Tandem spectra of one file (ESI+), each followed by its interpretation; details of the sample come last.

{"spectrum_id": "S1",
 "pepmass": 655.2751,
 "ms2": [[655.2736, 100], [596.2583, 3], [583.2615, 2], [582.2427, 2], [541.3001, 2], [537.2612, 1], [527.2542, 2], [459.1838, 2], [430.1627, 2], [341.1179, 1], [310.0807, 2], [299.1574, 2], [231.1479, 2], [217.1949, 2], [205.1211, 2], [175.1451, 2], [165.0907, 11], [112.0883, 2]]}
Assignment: Ion formula probably C36H39N4O8+. tR 155 s.
Chance of each structure for C36H38N4O8 [M+H]+: COc1ccc(CCNC(=O)c2c3nc4c(C(=O)NCCc5ccc(OC)c(OC)c5)ccc(C)c4oc-3c(C)c(=O)c2N)cc1OC 0.15; CCC(O)(CC)C(=O)CC1Cc2ccc3c(c2)C2(c4ccccc4NC2O3)c2oc(nc2-c2nc(C(=O)OC)co2)C(C(C)C)NC1=O 0.12; COC(=O)c1coc(-c2nc3oc2C24c5ccccc5NC2Oc2ccc(cc24)CC(CC(=O)C(O)C(C)(C)C)C(=O)NC3C(C)C)n1 0.04; CCC(O)(CC)C(=O)CC1Cc2ccc3c(c2)C2(c4ccccc4NC2O3)c2oc(nc2-c2nc(C(=O)O)c(C)o2)C(C(C)C)NC1=O 0.04; other 0.65
Fragment ions: m/z 165.0907 C10H13O2+; m/z 205.1211 C13H17O2+; m/z 217.1949 C16H25+; m/z 231.1479 C14H19N2O+; m/z 310.0807 C16H12N3O4+; m/z 341.1179 C23H17O3+; m/z 459.1838 C34H23N2+; m/z 527.2542 C32H35N2O5+; m/z 655.2736 precursor

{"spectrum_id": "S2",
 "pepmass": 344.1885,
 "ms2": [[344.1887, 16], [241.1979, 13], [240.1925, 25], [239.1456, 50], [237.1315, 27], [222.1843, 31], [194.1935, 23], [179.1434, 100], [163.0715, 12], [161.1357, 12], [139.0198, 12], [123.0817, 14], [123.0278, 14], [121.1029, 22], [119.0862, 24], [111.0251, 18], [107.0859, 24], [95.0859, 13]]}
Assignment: Ion formula probably C17H30NO4S+. tR 147 s.
Chance of each structure for C17H29NO4S [M+H]+: CCC12CC3CC(O)(C1)CC(C(=O)NCCS(=O)(=O)CC)(C3)C2 0.16; other 0.84
Fragment ions: m/z 95.0859 C7H11+; m/z 107.0859 C8H11+; m/z 119.0862 C9H11+; m/z 161.1357 C9H21S+; m/z 179.1434 C12H19O+; m/z 222.1843 C14H24NO+; m/z 239.1456 C14H23OS+; m/z 241.1979 C15H29S+; m/z 344.1887 precursor

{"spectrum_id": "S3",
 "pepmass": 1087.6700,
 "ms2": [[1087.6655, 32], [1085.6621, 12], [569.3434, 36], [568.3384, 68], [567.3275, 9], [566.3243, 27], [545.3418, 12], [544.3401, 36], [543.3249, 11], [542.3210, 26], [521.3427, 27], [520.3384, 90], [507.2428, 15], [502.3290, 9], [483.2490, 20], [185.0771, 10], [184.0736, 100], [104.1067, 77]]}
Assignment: Composition C56H101N2O14P2+; not identified further. Another ion of the same compound would help confirm this. Some main peaks are unassigned, so the spectrum may be mixed. tR 205 s.

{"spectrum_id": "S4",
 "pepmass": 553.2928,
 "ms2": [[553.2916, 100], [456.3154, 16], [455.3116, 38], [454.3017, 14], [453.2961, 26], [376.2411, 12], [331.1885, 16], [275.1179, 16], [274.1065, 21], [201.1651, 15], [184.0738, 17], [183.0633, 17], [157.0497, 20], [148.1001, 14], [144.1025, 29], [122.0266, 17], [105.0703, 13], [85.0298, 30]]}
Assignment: Low-mass fragments fit 105.0703 C8H9+. tR 153 s.

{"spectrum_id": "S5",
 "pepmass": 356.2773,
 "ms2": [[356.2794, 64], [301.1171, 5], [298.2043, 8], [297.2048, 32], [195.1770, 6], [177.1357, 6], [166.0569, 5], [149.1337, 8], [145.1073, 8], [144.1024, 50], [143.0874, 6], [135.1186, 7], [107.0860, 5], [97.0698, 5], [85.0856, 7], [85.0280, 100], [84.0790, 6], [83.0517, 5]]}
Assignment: Mass differences fit C3H9N to 297.2048. Low-mass fragments fit 85.0280 C4H5O2+. tR 181 s.

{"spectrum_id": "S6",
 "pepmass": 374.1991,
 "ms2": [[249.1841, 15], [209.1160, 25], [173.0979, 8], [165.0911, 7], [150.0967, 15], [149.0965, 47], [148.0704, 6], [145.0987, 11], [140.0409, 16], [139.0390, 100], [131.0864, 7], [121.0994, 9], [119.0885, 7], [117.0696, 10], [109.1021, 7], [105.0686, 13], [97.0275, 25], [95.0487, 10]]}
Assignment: Low-mass fragments fit 165.0911 C10H13O2+, 139.0390 C7H7O3+, 117.0696 C9H9+, 95.0487 C6H7O+. tR 147 s.

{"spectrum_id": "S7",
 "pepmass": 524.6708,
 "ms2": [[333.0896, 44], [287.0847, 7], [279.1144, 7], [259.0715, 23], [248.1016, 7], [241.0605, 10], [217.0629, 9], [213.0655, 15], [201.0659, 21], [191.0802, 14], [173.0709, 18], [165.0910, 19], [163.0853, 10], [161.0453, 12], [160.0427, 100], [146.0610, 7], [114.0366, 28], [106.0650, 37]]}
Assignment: Low-mass fragments fit 165.0910 C10H13O2+, 106.0650 C7H8N+. tR 155 s.

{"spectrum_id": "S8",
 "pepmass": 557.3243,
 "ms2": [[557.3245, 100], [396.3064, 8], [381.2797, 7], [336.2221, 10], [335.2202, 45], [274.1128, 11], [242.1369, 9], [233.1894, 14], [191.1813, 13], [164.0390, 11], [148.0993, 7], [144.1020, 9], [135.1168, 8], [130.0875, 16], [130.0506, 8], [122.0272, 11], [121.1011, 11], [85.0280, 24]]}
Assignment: Low-mass fragments fit 144.1020 C7H14NO2+, 135.1168 C10H15+, 121.1011 C9H13+, 85.0280 C4H5O2+. tR 174 s.

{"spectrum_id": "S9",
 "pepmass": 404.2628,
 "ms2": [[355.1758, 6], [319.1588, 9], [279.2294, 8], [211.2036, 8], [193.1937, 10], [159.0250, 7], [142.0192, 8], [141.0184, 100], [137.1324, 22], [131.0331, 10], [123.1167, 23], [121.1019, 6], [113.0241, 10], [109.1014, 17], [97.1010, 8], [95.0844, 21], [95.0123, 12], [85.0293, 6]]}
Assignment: Likely formula C20H34O7 ([M+NH4]+, ion C20H38NO7+). This scan alone may not settle the call. tR 175 s.
Chance of each structure for C20H34O7 [M+NH4]+: CCCCCCCCCCCCCC(=O)OCC(O)C1OC(=O)C(O)=C1O 0.29; CCCCCCCCCCCCOC1=C(O)C(C(O)COC(C)=O)OC1=O 0.04; other 0.67
Fragment ions: m/z 95.0123 C5H3O2+; m/z 95.0844 C7H11+; m/z 97.1010 C7H13+; m/z 109.1014 C8H13+; m/z 121.1019 C9H13+; m/z 123.1167 C9H15+; m/z 131.0331 C5H7O4+; m/z 137.1324 C10H17+; m/z 141.0184 C6H5O4+

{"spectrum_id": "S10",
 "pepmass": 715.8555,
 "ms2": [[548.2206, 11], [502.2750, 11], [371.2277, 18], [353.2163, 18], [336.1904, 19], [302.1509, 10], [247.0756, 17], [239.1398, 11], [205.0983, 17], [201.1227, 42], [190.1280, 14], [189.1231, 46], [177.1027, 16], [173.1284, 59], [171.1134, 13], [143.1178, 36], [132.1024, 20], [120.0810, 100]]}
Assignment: Low-mass fragments fit 173.1284 C8H17N2O2+, 143.1178 C7H15N2O+, 120.0810 C8H10N+. tR 151 s.

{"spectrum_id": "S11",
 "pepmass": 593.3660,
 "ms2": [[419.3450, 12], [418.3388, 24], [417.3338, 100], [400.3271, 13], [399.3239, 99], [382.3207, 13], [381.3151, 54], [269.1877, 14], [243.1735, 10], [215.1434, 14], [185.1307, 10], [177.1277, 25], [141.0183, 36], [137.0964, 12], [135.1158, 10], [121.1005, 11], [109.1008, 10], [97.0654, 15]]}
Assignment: Likely formula C33H52O9 ([M+H]+, ion C33H53O9+). tR 172 s.
Fragment ions: m/z 97.0654 C6H9O+; m/z 109.1008 C8H13+; m/z 121.1005 C9H13+; m/z 135.1158 C10H15+; m/z 137.0964 C9H13O+; m/z 141.0183 C6H5O4+; m/z 177.1277 C12H17O+; m/z 215.1434 C15H19O+; m/z 243.1735 C17H23O+; m/z 381.3151 C27H41O+; m/z 399.3239 C27H43O2+

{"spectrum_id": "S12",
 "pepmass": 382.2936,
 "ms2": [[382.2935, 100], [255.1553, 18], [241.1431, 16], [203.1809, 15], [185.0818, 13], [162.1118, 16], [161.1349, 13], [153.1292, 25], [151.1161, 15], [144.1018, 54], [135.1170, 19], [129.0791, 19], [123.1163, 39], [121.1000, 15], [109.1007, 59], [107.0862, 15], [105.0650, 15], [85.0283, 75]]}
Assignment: Ion formula probably C22H40NO4+. This scan alone may not settle the call. tR 184 s.
Fragment ions: m/z 85.0283 C4H5O2+; m/z 107.0862 C8H11+; m/z 109.1007 C8H13+; m/z 123.1163 C9H15+; m/z 135.1170 C10H15+; m/z 144.1018 C7H14NO2+; m/z 162.1118 C7H16NO3+; m/z 241.1431 C13H21O4+; m/z 382.2935 precursor

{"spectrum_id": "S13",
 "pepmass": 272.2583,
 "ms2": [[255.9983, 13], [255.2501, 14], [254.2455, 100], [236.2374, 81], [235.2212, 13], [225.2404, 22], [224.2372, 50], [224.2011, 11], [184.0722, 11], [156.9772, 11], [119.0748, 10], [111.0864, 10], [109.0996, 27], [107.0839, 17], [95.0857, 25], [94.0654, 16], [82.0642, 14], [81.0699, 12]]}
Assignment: Likely formula C16H33NO2 ([M+H]+, ion C16H34NO2+). tR 177 s.

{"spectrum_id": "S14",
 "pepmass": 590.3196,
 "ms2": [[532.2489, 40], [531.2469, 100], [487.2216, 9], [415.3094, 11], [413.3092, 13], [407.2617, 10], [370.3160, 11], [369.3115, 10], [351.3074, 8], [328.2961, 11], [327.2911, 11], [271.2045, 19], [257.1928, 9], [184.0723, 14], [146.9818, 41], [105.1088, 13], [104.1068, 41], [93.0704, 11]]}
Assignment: Probably LPC 22:6, C30H50NO7P, as [M+Na]+. This scan alone may not settle the call. tR 206 s.
Fragment ions: m/z 93.0704 C7H9+; m/z 104.1068 C5H14NO+; m/z 146.9818 C2H5NaO4P+; m/z 271.2045 C19H27O+; m/z 327.2911 C23H37N+•; m/z 328.2961 C21H39NNa+; m/z 369.3115 C24H42NaO+; m/z 487.2216 C25H37NaO6P+; m/z 531.2469 C27H41NaO7P+

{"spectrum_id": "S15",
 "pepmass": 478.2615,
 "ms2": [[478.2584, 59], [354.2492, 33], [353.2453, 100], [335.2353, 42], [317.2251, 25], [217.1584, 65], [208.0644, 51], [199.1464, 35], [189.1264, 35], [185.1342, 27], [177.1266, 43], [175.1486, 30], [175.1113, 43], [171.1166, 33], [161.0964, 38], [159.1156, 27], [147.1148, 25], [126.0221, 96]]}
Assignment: Low-mass fragments fit 171.1166 C13H15+. tR 147 s.

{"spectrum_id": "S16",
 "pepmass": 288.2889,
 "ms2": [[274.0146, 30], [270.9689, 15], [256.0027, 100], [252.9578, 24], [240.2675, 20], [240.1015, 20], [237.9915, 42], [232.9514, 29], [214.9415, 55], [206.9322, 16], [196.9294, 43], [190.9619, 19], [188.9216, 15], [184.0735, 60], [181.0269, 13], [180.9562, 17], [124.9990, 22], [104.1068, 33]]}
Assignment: Low-mass fragments fit 104.1068 C5H14NO+. tR 203 s.

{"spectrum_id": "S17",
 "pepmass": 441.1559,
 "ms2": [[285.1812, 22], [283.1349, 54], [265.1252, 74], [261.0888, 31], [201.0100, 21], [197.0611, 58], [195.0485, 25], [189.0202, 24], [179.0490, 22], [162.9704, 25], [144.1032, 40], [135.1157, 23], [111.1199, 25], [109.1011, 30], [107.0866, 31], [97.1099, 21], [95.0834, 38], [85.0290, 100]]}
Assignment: Low-mass fragments fit 109.1011 C8H13+. tR 176 s.

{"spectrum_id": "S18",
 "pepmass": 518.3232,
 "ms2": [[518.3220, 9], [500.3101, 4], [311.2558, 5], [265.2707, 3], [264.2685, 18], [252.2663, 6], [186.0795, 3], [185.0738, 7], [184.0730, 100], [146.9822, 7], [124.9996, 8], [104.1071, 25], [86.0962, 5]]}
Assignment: Tentatively the lipid LPC 18:3 (C26H48NO7P, [M+H]+). tR 188 s.
Fragment ions: m/z 86.0962 C5H12N+; m/z 104.1071 C5H14NO+; m/z 124.9996 C2H6O4P+; m/z 184.0730 C5H15NO4P+; m/z 264.2685 C18H34N+; m/z 518.3220 precursor

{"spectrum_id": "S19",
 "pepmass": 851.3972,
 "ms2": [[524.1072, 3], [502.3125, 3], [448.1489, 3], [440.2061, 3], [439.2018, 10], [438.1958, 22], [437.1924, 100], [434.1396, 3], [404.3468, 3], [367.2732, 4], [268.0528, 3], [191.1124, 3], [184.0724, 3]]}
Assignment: Likely formula C24H30O6 ([2M+Na]+, ion C48H60NaO12+). Another ion of the same compound would help confirm this. tR 186 s.
Fragment ions: m/z 437.1924 C24H30NaO6+

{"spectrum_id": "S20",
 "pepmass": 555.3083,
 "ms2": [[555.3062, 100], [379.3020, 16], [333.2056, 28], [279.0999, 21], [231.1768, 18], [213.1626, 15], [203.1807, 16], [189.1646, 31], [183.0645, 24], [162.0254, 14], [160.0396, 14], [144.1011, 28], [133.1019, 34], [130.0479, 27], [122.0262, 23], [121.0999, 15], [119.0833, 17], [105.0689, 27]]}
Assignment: Ion formula probably C28H47N2O7S+. This scan alone may not settle the call. tR 158 s.
Fragment ions: m/z 105.0689 C8H9+; m/z 122.0262 C3H8NO2S+; m/z 133.1019 C10H13+; m/z 144.1011 C7H14NO2+; m/z 160.0396 C9H6NO2+; m/z 183.0645 C9H11O4+; m/z 213.1626 C16H21+; m/z 231.1768 C13H27OS+; m/z 279.0999 C10H19N2O5S+; m/z 333.2056 C20H29O4+; m/z 379.3020 C24H43OS+; m/z 555.3062 precursor

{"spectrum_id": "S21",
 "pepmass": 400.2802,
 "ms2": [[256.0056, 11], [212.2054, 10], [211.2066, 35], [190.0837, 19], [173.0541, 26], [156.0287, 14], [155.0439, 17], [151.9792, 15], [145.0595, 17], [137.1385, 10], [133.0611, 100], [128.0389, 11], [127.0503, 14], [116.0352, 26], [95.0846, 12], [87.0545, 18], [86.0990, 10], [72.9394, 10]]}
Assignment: Likely formula C20H37N3O5 ([M+H]+, ion C20H38N3O5+). tR 195 s.
Chance of each structure for C20H37N3O5 [M+H]+: CCCCCCCCCCCCCC(=O)NCC(=O)NC(CC(N)=O)C(=O)O 0.40; CCCCCCCCCCCCCC(=O)NCC(=O)NCC(=O)NCC(=O)O 0.07; CCCCCCCCCCCCCC(=O)NCC(=O)NC(CC(=O)O)C(N)=O (in silico) 0.03; other 0.50
Fragment ions: m/z 87.0545 C3H7N2O+; m/z 95.0846 C7H11+; m/z 127.0503 C5H7N2O2+; m/z 133.0611 C4H9N2O3+; m/z 145.0595 C5H9N2O3+; m/z 155.0439 C6H7N2O3+; m/z 156.0287 C6H6NO4+

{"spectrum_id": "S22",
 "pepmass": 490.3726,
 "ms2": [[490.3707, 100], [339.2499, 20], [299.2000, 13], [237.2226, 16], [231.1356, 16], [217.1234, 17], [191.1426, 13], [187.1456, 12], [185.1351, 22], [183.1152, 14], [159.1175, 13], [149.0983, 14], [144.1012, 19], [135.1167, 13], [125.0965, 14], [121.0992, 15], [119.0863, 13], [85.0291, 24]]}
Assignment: Ion formula probably C26H52NO7+. This scan alone may not settle the call. tR 157 s.

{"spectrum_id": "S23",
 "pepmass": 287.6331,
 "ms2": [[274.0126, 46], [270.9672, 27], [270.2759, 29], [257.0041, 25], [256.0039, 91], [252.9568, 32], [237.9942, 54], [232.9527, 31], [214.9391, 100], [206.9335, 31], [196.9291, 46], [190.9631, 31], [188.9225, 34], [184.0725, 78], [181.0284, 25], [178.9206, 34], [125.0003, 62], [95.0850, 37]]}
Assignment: No annotation. tR 204 s.

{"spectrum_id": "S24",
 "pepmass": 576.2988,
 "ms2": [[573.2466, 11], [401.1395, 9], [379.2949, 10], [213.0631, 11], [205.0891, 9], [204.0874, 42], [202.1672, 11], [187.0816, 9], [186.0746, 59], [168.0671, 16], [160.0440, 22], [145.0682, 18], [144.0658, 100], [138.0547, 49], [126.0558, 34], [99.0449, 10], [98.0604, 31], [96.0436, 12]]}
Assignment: Ion formula probably C27H46NO12+. This scan alone may not settle the call. tR 152 s.

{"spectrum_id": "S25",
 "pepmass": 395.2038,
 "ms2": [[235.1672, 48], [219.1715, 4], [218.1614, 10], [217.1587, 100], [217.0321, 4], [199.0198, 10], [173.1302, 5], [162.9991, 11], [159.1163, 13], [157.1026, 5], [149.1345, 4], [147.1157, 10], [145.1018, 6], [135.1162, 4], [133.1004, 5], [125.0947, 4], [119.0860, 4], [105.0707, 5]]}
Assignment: Ion formula probably C19H32NaO7+. This scan alone may not settle the call. tR 159 s.
Fragment ions: m/z 119.0860 C9H11+; m/z 133.1004 C10H13+; m/z 145.1018 C11H13+; m/z 147.1157 C11H15+; m/z 159.1163 C12H15+; m/z 162.9991 C6H4NaO4+; m/z 217.0321 C6H10NaO7+; m/z 217.1587 C15H21O+; m/z 219.1715 C13H24NaO+; m/z 235.1672 C13H24NaO2+

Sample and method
Source: Mus musculus
Mass spectrometer: impact
Material: feces
Genotype: ApoE knockout
Data set: ApoE-Knockout Mice Hypoxia Antibiotics
